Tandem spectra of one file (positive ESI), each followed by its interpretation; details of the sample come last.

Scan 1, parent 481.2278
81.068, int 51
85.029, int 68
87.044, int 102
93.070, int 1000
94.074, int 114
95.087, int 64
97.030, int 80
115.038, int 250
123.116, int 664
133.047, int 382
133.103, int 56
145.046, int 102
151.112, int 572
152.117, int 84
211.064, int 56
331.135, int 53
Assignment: Low-mass fragments fit 123.116 C9H15+, 87.044 C4H7O2+, 85.029 C4H5O2+. No formula scored well. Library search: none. Observed at 128 s.

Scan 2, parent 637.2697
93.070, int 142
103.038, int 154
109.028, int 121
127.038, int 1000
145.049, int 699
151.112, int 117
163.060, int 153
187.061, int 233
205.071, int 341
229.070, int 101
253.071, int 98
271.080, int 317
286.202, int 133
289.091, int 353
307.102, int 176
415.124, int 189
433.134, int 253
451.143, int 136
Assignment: Ion C28H45O16+, likely [M+H]+ of C28H44O16; structure open. Observed at 192 s.
Peaks: 93.070 C7H9+; 103.038 C4H7O3+; 109.028 C6H5O2+; 127.038 C6H7O3+; 145.049 C6H9O4+; 151.112 C10H15O+; 163.060 C6H11O5+; 187.061 C8H11O5+; 205.071 C8H13O6+; 229.070 C10H13O6+; 253.071 C12H13O6+; 271.080 C12H15O7+; 289.091 C12H17O8+; 307.102 C12H19O9+; 415.124 C18H23O11+; 433.134 C18H25O12+; 451.143 C18H27O13+

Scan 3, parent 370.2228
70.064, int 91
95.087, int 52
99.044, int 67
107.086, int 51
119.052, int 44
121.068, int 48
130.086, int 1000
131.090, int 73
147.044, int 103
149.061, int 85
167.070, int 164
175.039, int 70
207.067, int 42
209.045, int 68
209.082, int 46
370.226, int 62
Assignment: Candidate ion formulas, none certain: C19H32NO6+, score 0.66. If C19H32NO6+: fragments: 175.039 C10H7O3+, 167.070 C9H11O3+, 147.044 C9H7O2+, 107.086 C8H11+, 99.044 C5H7O2+. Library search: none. Observed at 120 s.

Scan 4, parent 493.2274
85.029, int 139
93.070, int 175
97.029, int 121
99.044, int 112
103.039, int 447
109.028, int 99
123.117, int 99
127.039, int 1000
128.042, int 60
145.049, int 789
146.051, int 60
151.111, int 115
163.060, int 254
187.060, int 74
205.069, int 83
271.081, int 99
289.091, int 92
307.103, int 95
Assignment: Ion C22H37O12+, likely [M+H]+ of C22H36O12; structure open. Class: Saccharolipids. Observed at 207 s.
Peaks: 85.029 C4H5O2+; 93.070 C7H9+; 97.029 C5H5O2+; 99.044 C5H7O2+; 103.039 C4H7O3+; 109.028 C6H5O2+; 123.117 C9H15+; 127.039 C6H7O3+; 145.049 C6H9O4+; 151.111 C10H15O+; 163.060 C6H11O5+; 187.060 C8H11O5+; 205.069 C8H13O6+; 271.081 C12H15O7+; 289.091 C12H17O8+; 307.103 C12H19O9+

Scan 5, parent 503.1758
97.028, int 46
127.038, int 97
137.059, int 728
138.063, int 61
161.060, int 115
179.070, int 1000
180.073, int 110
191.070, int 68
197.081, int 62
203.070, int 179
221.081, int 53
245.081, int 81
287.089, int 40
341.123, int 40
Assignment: Best ion formula, uncertain: C22H31O13+. Observed at 169 s.
Peaks: 97.028 C5H5O2+; 127.038 C6H7O3+; 137.059 C8H9O2+; 161.060 C10H9O2+; 179.070 C10H11O3+; 191.070 C11H11O3+; 197.081 C10H13O4+; 203.070 C12H11O3+; 221.081 C12H13O4+; 245.081 C14H13O4+; 341.123 C16H21O8+

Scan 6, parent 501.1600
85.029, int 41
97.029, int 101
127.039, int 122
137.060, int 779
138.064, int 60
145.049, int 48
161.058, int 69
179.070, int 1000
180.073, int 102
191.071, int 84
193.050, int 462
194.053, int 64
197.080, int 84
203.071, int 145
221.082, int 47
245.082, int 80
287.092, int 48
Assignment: Ion C22H29O13+, likely [M+H]+ of C22H28O13; structure open. Observed at 184 s.
Peaks: 85.029 C4H5O2+; 97.029 C5H5O2+; 127.039 C6H7O3+; 137.060 C8H9O2+; 145.049 C6H9O4+; 179.070 C10H11O3+; 191.071 C11H11O3+; 193.050 C10H9O4+; 197.080 C10H13O4+; 203.071 C12H11O3+; 287.092 C16H15O5+

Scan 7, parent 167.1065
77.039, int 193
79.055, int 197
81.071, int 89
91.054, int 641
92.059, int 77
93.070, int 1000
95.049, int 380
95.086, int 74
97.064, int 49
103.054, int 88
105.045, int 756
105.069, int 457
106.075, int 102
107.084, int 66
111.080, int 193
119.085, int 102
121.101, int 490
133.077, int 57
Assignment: Ion C10H15O2+, likely [M+H]+ of C10H14O2; structure open. Observed at 209 s.
Peaks: 77.039 C6H5+; 79.055 C6H7+; 81.071 C6H9+; 91.054 C7H7+; 93.070 C7H9+; 95.049 C6H7O+; 95.086 C7H11+; 97.064 C6H9O+; 103.054 C8H7+; 105.069 C8H9+; 111.080 C7H11O+; 119.085 C9H11+; 121.101 C9H13+

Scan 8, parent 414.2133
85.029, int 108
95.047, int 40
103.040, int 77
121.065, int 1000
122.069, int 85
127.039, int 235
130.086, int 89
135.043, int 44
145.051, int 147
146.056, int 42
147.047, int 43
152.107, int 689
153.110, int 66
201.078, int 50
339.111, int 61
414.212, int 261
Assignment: Low-mass fragments fit 152.107 C9H14NO+, 145.051 C7H5N4+, 130.086 C6H12NO2+, 127.039 C6H7O3+, 121.065 C8H9O+. Candidate ion formulas, none certain: C21H28N5O4+, score 0.33. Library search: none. Observed at 120 s.

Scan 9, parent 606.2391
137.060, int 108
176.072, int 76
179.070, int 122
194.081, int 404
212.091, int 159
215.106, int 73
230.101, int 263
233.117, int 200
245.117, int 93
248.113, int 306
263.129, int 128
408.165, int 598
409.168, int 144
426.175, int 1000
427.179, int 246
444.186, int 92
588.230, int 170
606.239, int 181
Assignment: Best ion formula, uncertain: C26H40NO15+. Observed at 187 s.
Peaks: 137.060 C8H9O2+; 179.070 C10H11O3+; 194.081 C10H12NO3+; 212.091 C10H14NO4+; 215.106 C14H15O2+; 230.101 C10H16NO5+; 233.117 C14H17O3+; 245.117 C15H17O3+; 248.113 C10H18NO6+; 408.165 C20H26NO8+; 426.175 C20H28NO9+; 444.186 C20H30NO10+; 588.230 C26H38NO14+; 606.239 precursor

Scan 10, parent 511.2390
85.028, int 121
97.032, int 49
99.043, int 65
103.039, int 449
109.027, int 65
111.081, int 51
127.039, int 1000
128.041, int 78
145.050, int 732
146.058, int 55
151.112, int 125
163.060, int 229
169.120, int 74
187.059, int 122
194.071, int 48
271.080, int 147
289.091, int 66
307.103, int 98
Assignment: Ion C22H39O13+, likely [M+H]+ of C22H38O13; structure open. Observed at 124 s.
Peaks: 85.028 C4H5O2+; 99.043 C5H7O2+; 103.039 C4H7O3+; 127.039 C6H7O3+; 145.050 C6H9O4+; 151.112 C10H15O+; 163.060 C6H11O5+; 187.059 C8H11O5+; 271.080 C12H15O7+; 289.091 C12H17O8+; 307.103 C12H19O9+

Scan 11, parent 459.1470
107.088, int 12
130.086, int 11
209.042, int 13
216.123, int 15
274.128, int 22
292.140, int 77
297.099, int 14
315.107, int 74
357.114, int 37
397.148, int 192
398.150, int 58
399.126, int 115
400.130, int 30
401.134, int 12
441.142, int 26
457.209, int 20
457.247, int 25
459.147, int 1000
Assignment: Precursor loses C2H4O2 to 399.126. Low-mass fragments fit 130.086 C6H12NO2+. No formula scored well. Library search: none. Observed at 181 s.

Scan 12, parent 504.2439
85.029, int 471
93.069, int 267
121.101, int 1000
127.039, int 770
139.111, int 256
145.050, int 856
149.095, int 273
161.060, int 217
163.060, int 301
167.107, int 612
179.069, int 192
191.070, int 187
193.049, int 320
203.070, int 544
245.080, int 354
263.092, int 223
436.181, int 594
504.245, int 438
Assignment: Best ion formula, uncertain: C23H38NO11+. Observed at 209 s.
Peaks: 85.029 C4H5O2+; 93.069 C7H9+; 121.101 C9H13+; 127.039 C6H7O3+; 139.111 C9H15O+; 145.050 C6H9O4+; 149.095 C10H13O+; 161.060 C10H9O2+; 163.060 C6H11O5+; 167.107 C10H15O2+; 179.069 C10H11O3+; 191.070 C11H11O3+; 193.049 C10H9O4+; 203.070 C12H11O3+; 245.080 C14H13O4+; 436.181 C18H30NO11+; 504.245 precursor

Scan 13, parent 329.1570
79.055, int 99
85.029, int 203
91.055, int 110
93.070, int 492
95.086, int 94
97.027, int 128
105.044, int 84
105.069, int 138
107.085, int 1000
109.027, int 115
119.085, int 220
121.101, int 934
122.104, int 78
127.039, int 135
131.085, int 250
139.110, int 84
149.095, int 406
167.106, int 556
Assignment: Low-mass fragments fit 131.085 C10H11+, 127.039 C6H7O3+, 121.101 C9H13+, 107.085 C8H11+, 105.044 C6H5N2+, 93.070 C7H9+. Candidate ion formulas, none certain: C14H26NaO7+, score 0.25. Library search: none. Observed at 201 s.

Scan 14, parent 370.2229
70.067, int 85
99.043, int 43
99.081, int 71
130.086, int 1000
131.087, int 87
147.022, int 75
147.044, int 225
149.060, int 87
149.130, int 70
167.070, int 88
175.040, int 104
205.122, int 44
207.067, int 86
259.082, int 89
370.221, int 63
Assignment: Candidate ion formulas, none certain: C19H32NO6+, score 0.52. If C19H32NO6+: assigned ions: 205.122 C13H17O2+, 167.070 C9H11O3+, 149.060 C9H9O2+, 147.044 C9H7O2+, 99.081 C6H11O+, 99.043 C5H7O2+. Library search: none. Observed at 151 s.

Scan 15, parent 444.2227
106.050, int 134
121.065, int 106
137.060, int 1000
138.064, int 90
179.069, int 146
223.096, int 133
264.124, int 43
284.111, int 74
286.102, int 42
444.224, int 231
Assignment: Low-mass fragments fit 137.060 C8H9O2+, 121.065 C8H9O+, 106.050 C3H8NO3+. No formula scored well. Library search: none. Observed at 149 s.

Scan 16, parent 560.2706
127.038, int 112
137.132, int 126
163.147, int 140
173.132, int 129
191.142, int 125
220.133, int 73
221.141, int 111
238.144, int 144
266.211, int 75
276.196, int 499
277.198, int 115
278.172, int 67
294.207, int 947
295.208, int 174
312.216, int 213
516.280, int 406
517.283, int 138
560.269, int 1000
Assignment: Precursor loses CO2 to 516.280. Candidate ion formulas, none certain: C26H42NO12+, score 0.77. If C26H42NO12+: fragment formulas: 516.280 C25H42NO10+, 312.216 C17H30NO4+, 294.207 C17H28NO3+, 276.196 C17H26NO2+, 266.211 C16H28NO2+, 238.144 C13H20NO3+, 220.133 C13H18NO2+, 191.142 C13H19O+, 173.132 C13H17+, 163.147 C12H19+, 137.132 C10H17+, 127.038 C6H7O3+. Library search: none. Observed at 203 s.

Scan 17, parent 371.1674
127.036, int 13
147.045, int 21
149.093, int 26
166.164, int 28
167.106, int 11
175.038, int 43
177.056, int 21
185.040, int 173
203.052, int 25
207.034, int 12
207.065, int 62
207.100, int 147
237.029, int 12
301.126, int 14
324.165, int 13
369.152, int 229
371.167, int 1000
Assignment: Best ion formula, uncertain: C16H28NaO8+. This scan alone may not settle the call. Observed at 182 s.

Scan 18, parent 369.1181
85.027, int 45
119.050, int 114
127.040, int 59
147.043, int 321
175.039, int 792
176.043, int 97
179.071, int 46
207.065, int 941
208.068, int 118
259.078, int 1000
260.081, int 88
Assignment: Ion formula C17H21O9+; adduct and structure open. Class: Cinnamic acids and derivatives. This scan alone may not settle the call. Observed at 174 s.
Peaks: 85.027 C4H5O2+; 119.050 C8H7O+; 127.040 C6H7O3+; 147.043 C9H7O2+; 175.039 C10H7O3+; 179.071 C10H11O3+; 207.065 C11H11O4+

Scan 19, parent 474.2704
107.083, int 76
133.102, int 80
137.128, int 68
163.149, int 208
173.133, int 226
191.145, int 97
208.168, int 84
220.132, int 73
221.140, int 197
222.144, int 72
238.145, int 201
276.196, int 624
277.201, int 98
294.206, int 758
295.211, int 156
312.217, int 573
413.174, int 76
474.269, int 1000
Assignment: Precursor loses C6H10O5 to 312.217, C6H12O6 to 294.206. Low-mass fragments fit 173.133 C13H17+. No formula scored well. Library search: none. Observed at 146 s.

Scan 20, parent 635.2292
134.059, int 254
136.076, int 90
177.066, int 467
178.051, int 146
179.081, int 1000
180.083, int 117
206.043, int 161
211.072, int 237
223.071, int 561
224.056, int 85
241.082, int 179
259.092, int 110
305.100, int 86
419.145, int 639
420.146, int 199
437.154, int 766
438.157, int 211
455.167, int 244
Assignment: Precursor loses C6H12O6 to 455.167. Low-mass fragments fit 136.076 C8H10NO+. No formula scored well. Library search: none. Observed at 172 s.

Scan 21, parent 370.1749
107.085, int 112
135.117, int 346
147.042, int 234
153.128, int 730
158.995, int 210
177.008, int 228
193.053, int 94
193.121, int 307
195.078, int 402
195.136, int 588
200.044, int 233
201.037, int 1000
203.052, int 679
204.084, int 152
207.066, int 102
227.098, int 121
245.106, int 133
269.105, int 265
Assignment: Low-mass fragments fit 153.128 C10H17O+, 135.117 C10H15+, 107.085 C8H11+. No formula scored well. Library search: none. Observed at 134 s.

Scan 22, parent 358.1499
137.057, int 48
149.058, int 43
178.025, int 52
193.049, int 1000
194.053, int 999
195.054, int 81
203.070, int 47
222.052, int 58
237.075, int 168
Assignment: Best ion formula, uncertain: C16H24NO8+. Observed at 200 s.
Peaks: 193.049 C10H9O4+; 237.075 C12H13O5+

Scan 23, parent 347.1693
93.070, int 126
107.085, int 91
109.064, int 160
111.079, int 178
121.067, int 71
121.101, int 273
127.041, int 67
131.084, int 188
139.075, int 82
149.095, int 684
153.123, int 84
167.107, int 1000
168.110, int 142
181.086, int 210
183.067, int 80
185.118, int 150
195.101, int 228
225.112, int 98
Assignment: Ion C16H27O8+, likely [M+H]+ of C16H26O8; structure open. Observed at 176 s.
Chance of each structure for C16H26O8 [M+H]+: nepetaside, CC1COC(=O)C2C(C)C(OC3OC(CO)C(O)C(O)C3O)CC12 (12%); Picrocrocinic acid, CC1=C(C(=O)O)C(C)(C)CC(OC2OC(CO)C(O)C(O)C2O)C1 (3%); something else (85%)
Peaks: 93.070 C7H9+; 107.085 C8H11+; 109.064 C7H9O+; 121.101 C9H13+; 131.084 C10H11+; 139.075 C8H11O2+; 149.095 C10H13O+; 167.107 C10H15O2+; 181.086 C10H13O3+; 185.118 C10H17O3+; 195.101 C11H15O3+; 225.112 C12H17O4+

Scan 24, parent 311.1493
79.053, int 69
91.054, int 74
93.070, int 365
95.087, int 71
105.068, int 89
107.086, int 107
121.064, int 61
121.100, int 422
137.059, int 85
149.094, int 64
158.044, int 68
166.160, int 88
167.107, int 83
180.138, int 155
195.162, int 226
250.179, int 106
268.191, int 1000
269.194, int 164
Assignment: Ion C16H23O6+, likely [M+H]+ of C16H22O6; structure open. Much of the strong signal is not assigned to this ion. Observed at 210 s.

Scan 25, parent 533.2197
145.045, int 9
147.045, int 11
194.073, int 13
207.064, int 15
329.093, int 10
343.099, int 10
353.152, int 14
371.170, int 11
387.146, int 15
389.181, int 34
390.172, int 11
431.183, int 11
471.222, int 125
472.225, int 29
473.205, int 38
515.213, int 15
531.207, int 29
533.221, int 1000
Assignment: Ion formula C22H38NaO13+; adduct and structure open. Another ion of the same compound would help confirm this. Observed at 123 s.

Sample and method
Source given for the study: food metagenome
MS platform: maXis
Study design: Global FoodOmics survey of fruit and vegetable metabolomes from many different foods, extracted with ethanol and profiled by untargeted LC-MS/MS. Each food item is a separate sample, with blanks and a standard mix as controls.
Preparation in this study: Standard ethanol extraction; C18 reversed-phase UHPLC; Bruker maXis Impact QTOF, positive polarity data-dependent LC-MS/MS.
Material: polluted grapefruit outer skin, washed, unexposed to air
Method: dilution 1x
Extract: ethanol
Project: GFOP - Food - Plate16 fruit/veg
MassIVE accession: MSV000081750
